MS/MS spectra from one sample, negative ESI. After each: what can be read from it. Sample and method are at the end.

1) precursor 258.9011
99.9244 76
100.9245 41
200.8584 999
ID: Likely inorganic or metal-containing ion. A better scan would help confirm this. (p = 0.78). Retention 88 s. Energy setting: 21.5.

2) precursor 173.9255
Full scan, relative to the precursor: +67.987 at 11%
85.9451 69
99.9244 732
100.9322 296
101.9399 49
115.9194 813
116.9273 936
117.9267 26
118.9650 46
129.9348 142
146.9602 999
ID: Likely inorganic or metal-containing ion. (p = 0.80). Retention 89 s. Energy setting: 21.5.

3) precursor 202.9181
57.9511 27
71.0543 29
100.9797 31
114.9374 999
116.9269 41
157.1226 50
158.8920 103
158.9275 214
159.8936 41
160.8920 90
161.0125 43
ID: Likely inorganic or metal-containing ion. (p = 0.80). Retention 89 s. Energy setting: 21.5.

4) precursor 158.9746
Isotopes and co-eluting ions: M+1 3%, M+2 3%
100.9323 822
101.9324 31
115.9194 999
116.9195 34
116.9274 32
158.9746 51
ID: Likely inorganic or metal-containing ion. (p = 0.80). Retention 89 s. Energy setting: 21.5.

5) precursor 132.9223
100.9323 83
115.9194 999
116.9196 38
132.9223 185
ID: Likely inorganic or metal-containing ion. A better scan would help confirm this. (p = 0.78). Retention 89 s. Energy setting: 21.5.

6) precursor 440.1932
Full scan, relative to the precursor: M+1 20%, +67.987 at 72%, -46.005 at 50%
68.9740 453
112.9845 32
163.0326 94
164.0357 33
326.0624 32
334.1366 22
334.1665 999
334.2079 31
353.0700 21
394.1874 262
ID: The ion is C21H30NO9-. A better scan would help confirm this. (p = 0.98). Retention 90 s. Energy setting: 21.5.
Fragment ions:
- 394.1874 C20H28NO7-
- 334.1665 C18H24NO5-

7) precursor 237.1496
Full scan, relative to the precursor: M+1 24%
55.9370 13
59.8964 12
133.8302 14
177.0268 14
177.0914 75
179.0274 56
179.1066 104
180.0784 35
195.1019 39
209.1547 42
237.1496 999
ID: The ion is C14H21O3-. A better scan would help confirm this. Retention 90 s. Energy setting: 21.5.

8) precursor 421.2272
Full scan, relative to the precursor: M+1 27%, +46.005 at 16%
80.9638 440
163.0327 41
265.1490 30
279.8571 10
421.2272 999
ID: The ion is C20H37O7S-. A better scan would help confirm this. Retention 90 s. Energy setting: 21.5.

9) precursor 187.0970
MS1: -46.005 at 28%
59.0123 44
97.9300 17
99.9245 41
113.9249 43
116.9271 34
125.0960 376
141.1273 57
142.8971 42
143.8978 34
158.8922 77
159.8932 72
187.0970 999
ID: Ion formula probably C9H15O4-. A better scan would help confirm this. Retention 90 s. Energy setting: 21.5.

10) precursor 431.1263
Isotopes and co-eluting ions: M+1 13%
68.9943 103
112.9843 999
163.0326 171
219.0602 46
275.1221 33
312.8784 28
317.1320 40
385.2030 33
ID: Ion formula probably C19H22F3N2O4S-. Another ion of the same compound would help confirm this. Retention 90 s. Energy setting: 21.5.

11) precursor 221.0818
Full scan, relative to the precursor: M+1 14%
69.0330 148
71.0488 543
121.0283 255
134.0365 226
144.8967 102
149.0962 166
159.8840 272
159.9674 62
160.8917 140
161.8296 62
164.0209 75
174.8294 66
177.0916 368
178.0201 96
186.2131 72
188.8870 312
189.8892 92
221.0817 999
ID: Tentatively Monobutyl phthalate, CCCCOC(=O)c1ccccc1C(=O)O (C12H14O4, [M-H]-). Retention 90 s. Energy setting: 21.5.

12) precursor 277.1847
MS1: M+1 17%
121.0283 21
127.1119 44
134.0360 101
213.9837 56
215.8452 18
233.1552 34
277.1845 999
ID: Ion formula probably C14H29O3S-. A better scan would help confirm this. Retention 90 s. Energy setting: 21.5.

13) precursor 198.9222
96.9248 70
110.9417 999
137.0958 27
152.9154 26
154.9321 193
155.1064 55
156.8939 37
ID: Likely inorganic or metal-containing ion. (p = 0.80). Retention 91 s. Energy setting: 21.5.

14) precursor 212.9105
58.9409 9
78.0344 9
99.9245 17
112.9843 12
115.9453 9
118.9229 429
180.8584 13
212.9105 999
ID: Likely inorganic or metal-containing ion. (p = 0.80). Retention 91 s. Energy setting: 21.5.

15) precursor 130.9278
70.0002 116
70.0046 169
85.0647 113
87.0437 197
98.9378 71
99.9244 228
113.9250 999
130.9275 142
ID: Likely inorganic or metal-containing ion. A better scan would help confirm this. (p = 0.78). Retention 91 s. Energy setting: 21.5.

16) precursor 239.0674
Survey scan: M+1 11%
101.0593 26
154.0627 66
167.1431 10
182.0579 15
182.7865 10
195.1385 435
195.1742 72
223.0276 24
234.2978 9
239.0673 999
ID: The ion is C10H11N2O5-. A better scan would help confirm this. Retention 91 s. Energy setting: 21.5.

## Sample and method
Sample origin: Solanum lycopersicum
MS platform: Thermo Q Exactive Plus Orbitrap
Study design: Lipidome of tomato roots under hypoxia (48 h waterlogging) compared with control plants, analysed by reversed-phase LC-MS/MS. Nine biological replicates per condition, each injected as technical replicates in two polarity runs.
Strain: Moneymaker
Method: C30 reversed phase, negative mode
Extract: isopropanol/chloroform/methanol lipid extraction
Treatment: control (no waterlogging)
Material: roots
Title: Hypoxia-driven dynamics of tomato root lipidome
